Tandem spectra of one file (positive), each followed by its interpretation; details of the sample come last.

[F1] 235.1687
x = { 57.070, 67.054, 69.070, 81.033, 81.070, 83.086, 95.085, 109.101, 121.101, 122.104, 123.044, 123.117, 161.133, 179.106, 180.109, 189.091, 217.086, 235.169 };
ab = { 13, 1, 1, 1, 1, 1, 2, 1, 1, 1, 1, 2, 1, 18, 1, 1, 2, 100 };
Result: Likely 3,5-Ditert-butyl-4-hydroxybenzaldehyde, CC(C)(C)c1cc(C=O)cc(C(C)(C)C)c1O (C15H22O2, [M+H]+). RT = 6.6 min.
Chance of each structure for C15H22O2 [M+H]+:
  3,5-Ditert-butyl-4-hydroxybenzaldehyde, CC(C)(C)c1cc(C=O)cc(C(C)(C)C)c1O 0.85
  3,5-Di-tert-butylsalicylaldehyde, CC(C)(C)c1cc(C=O)c(O)c(C(C)(C)C)c1 0.06
  none of these 0.09
Fragment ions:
  57.070 C4H9+ (piece *C(C)(C)C)
  69.070 C5H9+
  81.033 C5H5O+
  81.070 C6H9+
  95.085 C7H11+
  109.101 C8H13+
  123.044 C7H7O2+
  123.117 C9H15+
  179.106 C11H15O2+ (piece *c1cc(C=O)cc(C(C)(C)C)c1O)
  235.169 precursor

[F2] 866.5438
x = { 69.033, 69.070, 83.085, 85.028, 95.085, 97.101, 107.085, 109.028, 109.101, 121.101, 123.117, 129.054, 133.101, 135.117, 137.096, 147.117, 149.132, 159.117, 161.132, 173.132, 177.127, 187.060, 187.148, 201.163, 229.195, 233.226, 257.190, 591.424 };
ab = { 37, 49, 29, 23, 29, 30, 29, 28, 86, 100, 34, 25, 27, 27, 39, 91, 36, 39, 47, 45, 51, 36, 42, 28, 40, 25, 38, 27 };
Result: Ion formula probably C43H80NO16+. RT = 6.7 min.
Chance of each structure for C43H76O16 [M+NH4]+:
  CCC(C)CC(C)CC(C)C(OC1OC(COC(C)=O)C(O)C(O)C1O)C(C)C=C(C)C(O)C(C)C=C(C)C(O)C(C)C=C(C)C(=O)OCC(O)C(O)C(O)C(O)CO 0.08
  CCC(C)CC(C)CC(C)C(OC1OC(COC(C)=O)C(O)C(O)C1O)C(C)C=C(C)CC(C)(O)C=C(C)C(O)C(C)C=C(C)C(=O)OCC(O)C(O)C(O)C(O)CO 0.03
  none of these 0.89
Fragment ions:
  69.033 C4H5O+
  69.070 C5H9+
  83.085 C6H11+
  85.028 C4H5O2+
  95.085 C7H11+
  97.101 C7H13+
  107.085 C8H11+
  109.028 C6H5O2+
  109.101 C8H13+
  123.117 C9H15+
  129.054 C6H9O3+
  133.101 C10H13+
  135.117 C10H15+
  137.096 C9H13O+
  147.117 C11H15+
  149.132 C11H17+
  159.117 C12H15+
  161.132 C12H17+
  173.132 C13H17+
  177.127 C12H17O+
  187.060 C8H11O5+
  187.148 C14H19+
  201.163 C15H21+
  229.195 C17H25+
  233.226 C17H29+
  257.190 C18H25O+

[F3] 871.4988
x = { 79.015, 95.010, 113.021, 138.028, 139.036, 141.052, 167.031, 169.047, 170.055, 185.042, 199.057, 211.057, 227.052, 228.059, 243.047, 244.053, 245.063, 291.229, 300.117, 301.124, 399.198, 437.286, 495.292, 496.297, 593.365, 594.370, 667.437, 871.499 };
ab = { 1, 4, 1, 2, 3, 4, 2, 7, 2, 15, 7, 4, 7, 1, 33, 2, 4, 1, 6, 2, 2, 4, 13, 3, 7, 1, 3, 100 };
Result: Ion formula probably C43H76NaO16+. RT = 6.7 min.
Chance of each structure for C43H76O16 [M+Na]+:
  CCC(C)CC(C)CC(C)C(OC1OC(COC(C)=O)C(O)C(O)C1O)C(C)C=C(C)C(O)C(C)C=C(C)C(O)C(C)C=C(C)C(=O)OCC(O)C(O)C(O)C(O)CO 0.11
  CCC(C)CC(C)CC(C)C(OC1OC(COC(C)=O)C(O)C(O)C1O)C(C)C=C(C)C(O)C(C)C=C(C)C(O)C(C)C=C(C)C(=O)OC(C(O)CO)C(O)C(O)CO 0.07
  none of these 0.82
Fragment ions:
  79.015 C3H4NaO+
  95.010 C3H4NaO2+
  139.036 C5H8NaO3+
  141.052 C5H10NaO3+
  167.031 C6H8NaO4+
  169.047 C6H10NaO4+
  185.042 C6H10NaO5+
  199.057 C7H12NaO5+
  211.057 C8H12NaO5+
  227.052 C8H12NaO6+
  243.047 C8H12NaO7+
  245.063 C8H14NaO7+
  301.124 C12H22NaO7+
  399.198 C18H32NaO8+
  437.286 C23H42NaO6+
  495.292 C25H44NaO8+
  593.365 C31H54NaO9+
  667.437 C35H64NaO10+
  871.499 precursor

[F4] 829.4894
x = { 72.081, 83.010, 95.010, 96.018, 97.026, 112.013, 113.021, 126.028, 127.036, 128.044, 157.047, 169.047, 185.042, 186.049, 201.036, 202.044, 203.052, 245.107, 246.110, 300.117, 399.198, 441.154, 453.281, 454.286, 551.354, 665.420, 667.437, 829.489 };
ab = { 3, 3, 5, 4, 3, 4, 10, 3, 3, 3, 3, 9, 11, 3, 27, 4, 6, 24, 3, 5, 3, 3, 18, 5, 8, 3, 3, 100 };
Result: Tentatively CCC(C)CC(C)CC(C)C(OC1OC(CO)C(O)C(O)C1O)C(C)C=C(C)C(O)C(C)C=C(C)C(O)C(C)C=C(C)C(=O)OC(CO)C(O)C(O)C(O)CO or a related isomer (C41H74O15, [M+Na]+). Class: Prenol lipids. RT = 6.2 min.
Fragment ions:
  83.010 C2H4NaO2+
  95.010 C3H4NaO2+
  97.026 C3H6NaO2+
  113.021 C3H6NaO3+
  127.036 C4H8NaO3+
  157.047 C5H10NaO4+
  169.047 C6H10NaO4+
  185.042 C6H10NaO5+
  201.036 C6H10NaO6+
  203.052 C6H12NaO6+
  399.198 C18H32NaO8+
  441.154 C24H25O8+
  453.281 C23H42NaO7+
  551.354 C29H52NaO8+
  665.420 C35H62NaO10+
  667.437 C35H64NaO10+
  829.489 precursor

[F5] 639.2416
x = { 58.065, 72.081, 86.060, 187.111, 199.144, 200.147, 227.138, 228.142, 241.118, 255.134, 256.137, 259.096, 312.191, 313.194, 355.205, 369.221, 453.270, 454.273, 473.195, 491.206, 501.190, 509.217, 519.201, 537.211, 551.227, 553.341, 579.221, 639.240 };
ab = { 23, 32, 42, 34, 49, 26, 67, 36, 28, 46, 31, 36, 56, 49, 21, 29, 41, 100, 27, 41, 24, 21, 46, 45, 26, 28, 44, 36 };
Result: Composition C34H39O12+; not identified further. A better scan would help confirm this. RT = 6.5 min

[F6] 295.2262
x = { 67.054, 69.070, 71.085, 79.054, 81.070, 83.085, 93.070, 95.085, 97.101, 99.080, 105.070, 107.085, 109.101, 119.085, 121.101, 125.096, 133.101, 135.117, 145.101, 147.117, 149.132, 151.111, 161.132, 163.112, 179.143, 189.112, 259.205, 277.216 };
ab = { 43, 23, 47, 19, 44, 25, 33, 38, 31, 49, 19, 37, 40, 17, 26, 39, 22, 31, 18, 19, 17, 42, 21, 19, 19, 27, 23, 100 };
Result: A weak lead: FA 18:3;O, C18H30O3, [M+H]+. RT = 5.6 min.
Fragment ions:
  67.054 C5H7+
  69.070 C5H9+
  71.085 C5H11+
  79.054 C6H7+
  81.070 C6H9+
  83.085 C6H11+
  93.070 C7H9+
  95.085 C7H11+
  97.101 C7H13+
  99.080 C6H11O+
  105.070 C8H9+
  107.085 C8H11+
  109.101 C8H13+
  119.085 C9H11+
  125.096 C8H13O+
  133.101 C10H13+
  135.117 C10H15+
  145.101 C11H13+
  147.117 C11H15+
  149.132 C11H17+
  151.111 C10H15O+
  161.132 C12H17+
  163.112 C11H15O+
  179.143 C12H19O+
  259.205 C18H27O+
  277.216 C18H29O2+

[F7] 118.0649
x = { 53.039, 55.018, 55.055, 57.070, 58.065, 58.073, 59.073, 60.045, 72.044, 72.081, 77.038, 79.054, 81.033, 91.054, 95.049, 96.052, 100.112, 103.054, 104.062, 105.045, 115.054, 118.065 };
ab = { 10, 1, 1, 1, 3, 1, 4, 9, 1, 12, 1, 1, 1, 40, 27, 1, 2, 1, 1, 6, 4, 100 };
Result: Composition C8H8N+; not identified further. RT = 6.6 min

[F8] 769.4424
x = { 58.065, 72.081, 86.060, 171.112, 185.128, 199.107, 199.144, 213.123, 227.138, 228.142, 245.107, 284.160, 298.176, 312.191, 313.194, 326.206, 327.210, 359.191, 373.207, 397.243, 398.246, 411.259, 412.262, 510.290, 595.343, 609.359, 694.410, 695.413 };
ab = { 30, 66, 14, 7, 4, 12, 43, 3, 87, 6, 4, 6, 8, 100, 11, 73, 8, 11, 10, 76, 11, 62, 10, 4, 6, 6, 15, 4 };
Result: Mass differences fit C2H5NO2 to 694.410. By mass alone: 171.112 C8H15N2O2+, 86.060 C4H8NO+, 72.081 C4H10N+, 58.065 C3H8N+. RT = 6.6 min

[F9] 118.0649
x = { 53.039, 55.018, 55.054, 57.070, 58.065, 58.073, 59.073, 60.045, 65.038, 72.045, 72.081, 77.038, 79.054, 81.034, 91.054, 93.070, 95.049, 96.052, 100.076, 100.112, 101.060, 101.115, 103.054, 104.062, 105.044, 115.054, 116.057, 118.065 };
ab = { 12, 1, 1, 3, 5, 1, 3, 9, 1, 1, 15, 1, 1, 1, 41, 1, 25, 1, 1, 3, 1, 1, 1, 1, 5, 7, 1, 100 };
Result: Composition C8H8N+; not identified further. RT = 6.2 min

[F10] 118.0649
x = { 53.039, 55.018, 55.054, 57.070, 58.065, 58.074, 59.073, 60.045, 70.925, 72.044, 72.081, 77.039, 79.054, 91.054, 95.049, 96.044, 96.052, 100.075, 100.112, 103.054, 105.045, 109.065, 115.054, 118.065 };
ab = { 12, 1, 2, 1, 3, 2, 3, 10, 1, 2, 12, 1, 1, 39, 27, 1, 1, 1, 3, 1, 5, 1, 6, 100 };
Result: Composition C8H8N+; not identified further. A better scan would help confirm this. RT = 6.1 min

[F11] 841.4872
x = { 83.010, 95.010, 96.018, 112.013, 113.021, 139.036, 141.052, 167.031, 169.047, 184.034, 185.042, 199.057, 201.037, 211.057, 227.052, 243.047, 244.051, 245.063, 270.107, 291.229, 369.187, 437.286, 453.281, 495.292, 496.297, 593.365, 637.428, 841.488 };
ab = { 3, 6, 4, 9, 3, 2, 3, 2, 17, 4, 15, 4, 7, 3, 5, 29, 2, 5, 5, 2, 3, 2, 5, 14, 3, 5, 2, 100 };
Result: [M+Na]+ of C42H74O15; probably Roselipin 2B, CCC(C)CC(C)CC(C)C(OC1OC(COC(C)=O)C(O)C(O)C1O)C(C)C=C(C)C(O)C(C)C=C(C)C(O)C(C)C=C(C)C(=O)OCC(O)C(O)C(O)CO or a near isomer. RT = 6.7 min.
Chance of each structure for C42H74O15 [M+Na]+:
  Roselipin 2B, CCC(C)CC(C)CC(C)C(OC1OC(COC(C)=O)C(O)C(O)C1O)C(C)C=C(C)C(O)C(C)C=C(C)C(O)C(C)C=C(C)C(=O)OCC(O)C(O)C(O)CO 0.72
  none of these 0.28
Fragment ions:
  83.010 C2H4NaO2+
  95.010 C3H4NaO2+
  113.021 C3H6NaO3+
  139.036 C5H8NaO3+
  141.052 C5H10NaO3+
  167.031 C6H8NaO4+
  169.047 C6H10NaO4+
  185.042 C6H10NaO5+
  199.057 C7H12NaO5+
  201.037 C6H10NaO6+
  211.057 C8H12NaO5+
  227.052 C8H12NaO6+
  243.047 C8H12NaO7+
  245.063 C8H14NaO7+
  291.229 C17H32NaO2+
  369.187 C17H30NaO7+
  437.286 C23H42NaO6+
  453.281 C23H42NaO7+
  495.292 C25H44NaO8+
  593.365 C31H54NaO9+
  841.488 precursor

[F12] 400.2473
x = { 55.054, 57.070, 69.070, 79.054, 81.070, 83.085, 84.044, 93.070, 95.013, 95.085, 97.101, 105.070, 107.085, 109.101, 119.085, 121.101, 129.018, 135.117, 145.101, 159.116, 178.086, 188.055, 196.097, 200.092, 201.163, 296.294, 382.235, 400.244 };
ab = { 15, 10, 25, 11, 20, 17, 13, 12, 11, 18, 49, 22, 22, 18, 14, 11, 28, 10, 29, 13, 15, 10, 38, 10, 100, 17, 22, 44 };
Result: Likely Altersetin, CC=CC=CC1C=CC2CC(C)CCC2C1(C)C(O)=C1C(=O)NC(C(C)O)C1=O (C24H33NO4, [M+H]+). Class: Pyrrolines. RT = 6.5 min.
Chance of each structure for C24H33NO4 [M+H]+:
  Altersetin, CC=CC=CC1C=CC2CC(C)CCC2C1(C)C(O)=C1C(=O)NC(C(C)O)C1=O 0.76
  CC=CC=CC1C=CC2CC(C)CCC2C1(C)C(O)=C1C(=O)C(CO)N(C)C1=O 0.10
  none of these 0.14
Fragment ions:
  55.054 C4H7+
  57.070 C4H9+
  69.070 C5H9+ (piece *C=CC=CC)
  79.054 C6H7+
  81.070 C6H9+
  83.085 C6H11+
  84.044 C4H6NO+
  93.070 C7H9+
  95.013 C5H3O2+
  95.085 C7H11+
  97.101 C7H13+
  105.070 C8H9+
  107.085 C8H11+
  109.101 C8H13+
  119.085 C9H11+
  129.018 C5H5O4+
  135.117 C10H15+
  145.101 C11H13+
  159.116 C12H15+
  178.086 C10H12NO2+
  196.097 C10H14NO3+
  200.092 C9H14NO4+
  201.163 C15H21+
  400.244 precursor

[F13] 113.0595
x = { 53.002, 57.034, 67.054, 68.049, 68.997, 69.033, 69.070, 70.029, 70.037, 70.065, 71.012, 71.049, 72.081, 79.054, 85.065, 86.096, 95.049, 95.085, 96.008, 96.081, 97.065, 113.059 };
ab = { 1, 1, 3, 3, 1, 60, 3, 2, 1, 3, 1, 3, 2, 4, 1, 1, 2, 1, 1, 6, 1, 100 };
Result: Tentatively (Hydroxyethyl)methacrylate, C=C(C)C(=O)OCCO (C6H10O3, [M+H-H2O]+). RT = 6.6 min.
Chance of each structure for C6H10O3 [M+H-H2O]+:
  (Hydroxyethyl)methacrylate, C=C(C)C(=O)OCCO 0.67
  none of these 0.33
Fragment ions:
  67.054 C5H7+
  69.033 C4H5O+
  69.070 C5H9+
  71.049 C4H7O+
  95.049 C6H7O+
  113.059 precursor

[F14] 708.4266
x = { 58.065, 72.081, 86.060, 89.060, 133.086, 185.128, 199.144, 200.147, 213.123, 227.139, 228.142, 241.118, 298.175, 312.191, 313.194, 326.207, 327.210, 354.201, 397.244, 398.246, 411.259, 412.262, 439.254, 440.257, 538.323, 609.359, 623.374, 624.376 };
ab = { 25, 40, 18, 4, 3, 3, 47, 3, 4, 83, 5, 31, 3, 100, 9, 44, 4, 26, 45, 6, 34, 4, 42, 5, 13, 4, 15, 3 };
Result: Ion formula probably C34H58N7O9+. This spectrum alone may not be enough to confirm it. RT = 6.7 min.
Chance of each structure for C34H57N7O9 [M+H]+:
  CC(C)C(NC(=O)C(NC(=O)C1CCCN1C(=O)C(N)C(C)O)C(C)C)C(=O)NC(C(=O)N1CCCC1C(=O)N1CCCC1C(=O)O)C(C)C 0.42
  none of these 0.58
Fragment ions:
  58.065 C3H8N+
  72.081 C4H10N+
  86.060 C4H8NO+
  199.144 C10H19N2O2+
  227.139 C11H19N2O3+
  241.118 C11H17N2O4+
  312.191 C15H26N3O4+
  326.207 C16H28N3O4+
  354.201 C17H28N3O5+
  439.254 C21H35N4O6+
  538.323 C26H44N5O7+
  609.359 C29H49N6O8+
  623.374 C30H51N6O8+

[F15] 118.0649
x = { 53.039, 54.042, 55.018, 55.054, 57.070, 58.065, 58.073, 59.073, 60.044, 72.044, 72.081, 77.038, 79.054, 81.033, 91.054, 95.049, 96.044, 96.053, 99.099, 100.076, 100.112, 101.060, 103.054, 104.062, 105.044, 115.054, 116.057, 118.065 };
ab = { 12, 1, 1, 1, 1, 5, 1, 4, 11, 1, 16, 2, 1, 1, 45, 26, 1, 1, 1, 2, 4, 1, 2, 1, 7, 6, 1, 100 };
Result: Composition C8H8N+; not identified further. RT = 5.9 min

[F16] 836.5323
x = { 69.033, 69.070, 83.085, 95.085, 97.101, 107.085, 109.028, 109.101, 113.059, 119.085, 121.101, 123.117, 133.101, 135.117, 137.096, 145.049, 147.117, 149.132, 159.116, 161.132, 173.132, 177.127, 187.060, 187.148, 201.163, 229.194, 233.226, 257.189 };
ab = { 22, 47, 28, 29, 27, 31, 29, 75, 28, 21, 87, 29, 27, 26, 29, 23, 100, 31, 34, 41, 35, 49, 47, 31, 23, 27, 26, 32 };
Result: Likely formula C42H74O15 ([M+NH4]+, ion C42H78NO15+). RT = 6.7 min.
Chance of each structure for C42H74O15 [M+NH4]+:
  Roselipin 2B, CCC(C)CC(C)CC(C)C(OC1OC(COC(C)=O)C(O)C(O)C1O)C(C)C=C(C)C(O)C(C)C=C(C)C(O)C(C)C=C(C)C(=O)OCC(O)C(O)C(O)CO 0.44
  CCC(C)CC(C)CC(C)C(OC1OC(COC(C)=O)C(O)C(O)C1O)C(C)C=C(C)CC(C)(O)C=C(C)C(O)C(C)C=C(C)C(=O)OCC(O)C(O)C(O)CO 0.09
  none of these 0.47
Fragment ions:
  69.033 C4H5O+
  69.070 C5H9+
  83.085 C6H11+
  95.085 C7H11+
  97.101 C7H13+
  107.085 C8H11+
  109.028 C6H5O2+
  109.101 C8H13+
  113.059 C6H9O2+
  119.085 C9H11+
  123.117 C9H15+
  133.101 C10H13+
  135.117 C10H15+
  137.096 C9H13O+
  145.049 C6H9O4+
  147.117 C11H15+
  149.132 C11H17+
  159.116 C12H15+
  161.132 C12H17+
  173.132 C13H17+
  177.127 C12H17O+
  187.060 C8H11O5+
  187.148 C14H19+
  201.163 C15H21+
  229.194 C17H25+
  233.226 C17H29+
  257.189 C18H25O+

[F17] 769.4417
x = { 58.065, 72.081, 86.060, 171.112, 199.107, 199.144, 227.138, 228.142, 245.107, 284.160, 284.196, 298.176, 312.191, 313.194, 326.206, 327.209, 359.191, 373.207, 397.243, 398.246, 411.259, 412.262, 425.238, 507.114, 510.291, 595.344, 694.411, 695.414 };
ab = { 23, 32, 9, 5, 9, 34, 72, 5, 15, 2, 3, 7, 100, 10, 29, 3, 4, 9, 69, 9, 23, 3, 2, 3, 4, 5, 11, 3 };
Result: Mass differences fit C2H5NO2 to 694.411. By mass alone: 171.112 C8H15N2O2+, 86.060 C4H8NO+, 72.081 C4H10N+, 58.065 C3H8N+. RT = 6.4 min

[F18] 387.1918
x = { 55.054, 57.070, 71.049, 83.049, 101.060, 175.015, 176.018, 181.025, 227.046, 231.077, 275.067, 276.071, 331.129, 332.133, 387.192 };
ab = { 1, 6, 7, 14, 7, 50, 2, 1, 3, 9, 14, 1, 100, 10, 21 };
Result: Tentative formulas, best first: C19H32O6P+, score 0.49. Mass differences fit C4H8 to 331.129. By mass alone: 101.060 C5H9O2+, 83.049 C5H7O+, 71.049 C4H7O+, 57.070 C4H9+. RT = 5.7 min

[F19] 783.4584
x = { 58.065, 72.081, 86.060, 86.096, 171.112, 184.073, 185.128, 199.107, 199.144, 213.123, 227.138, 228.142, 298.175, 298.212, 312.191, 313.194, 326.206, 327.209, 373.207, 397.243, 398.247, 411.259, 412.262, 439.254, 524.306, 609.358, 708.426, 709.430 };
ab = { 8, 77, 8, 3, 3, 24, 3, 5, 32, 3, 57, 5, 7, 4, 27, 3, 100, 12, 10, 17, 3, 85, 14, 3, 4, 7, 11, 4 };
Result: Mass differences fit C2H5NO2 to 708.426. By mass alone: 86.060 C4H8NO+, 72.081 C4H10N+, 58.065 C3H8N+. RT = 6.4 min

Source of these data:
Organism or sample type: Alternaria
MS platform: Q Exactive
Method: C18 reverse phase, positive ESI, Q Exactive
Extract: ethyl acetate
Material: fungal culture extract
Time: 3 weeks
Study: Chemical and Genetic Fungal Diversity
Tags: LCMS, ALTERNARIA
Accession: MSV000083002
